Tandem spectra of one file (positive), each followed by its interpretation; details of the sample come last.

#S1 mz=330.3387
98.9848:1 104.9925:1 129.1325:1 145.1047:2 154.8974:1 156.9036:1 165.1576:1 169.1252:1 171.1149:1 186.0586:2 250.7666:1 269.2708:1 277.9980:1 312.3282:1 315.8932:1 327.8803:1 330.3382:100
Tentative composition C20H44NO2+. tR 0.0 min.

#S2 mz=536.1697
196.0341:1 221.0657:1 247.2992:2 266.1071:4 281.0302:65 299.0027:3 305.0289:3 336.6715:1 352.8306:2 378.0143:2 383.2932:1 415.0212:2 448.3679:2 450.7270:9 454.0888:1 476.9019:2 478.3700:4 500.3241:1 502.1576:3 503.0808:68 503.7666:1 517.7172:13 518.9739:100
Likely siloxane background ion. This scan alone may not settle the call. Estimated probability 0.80. tR 0.2 min.

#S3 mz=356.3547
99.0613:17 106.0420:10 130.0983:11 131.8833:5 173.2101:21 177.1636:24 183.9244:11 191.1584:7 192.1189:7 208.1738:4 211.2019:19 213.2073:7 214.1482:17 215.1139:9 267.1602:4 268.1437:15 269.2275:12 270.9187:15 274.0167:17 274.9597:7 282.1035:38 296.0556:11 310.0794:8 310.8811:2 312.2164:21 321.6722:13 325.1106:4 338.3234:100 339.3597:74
Tentative composition C22H46NO2+. Much of the strong signal is not assigned to this ion. tR 0.2 min.

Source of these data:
Organism or sample type: Homo sapiens
Acquired on: LTQ Orbitrap Velos
Treatment: viral protein orf7a plasmid
Material: cells
Strain: HEK293T
Time: 48 h
Data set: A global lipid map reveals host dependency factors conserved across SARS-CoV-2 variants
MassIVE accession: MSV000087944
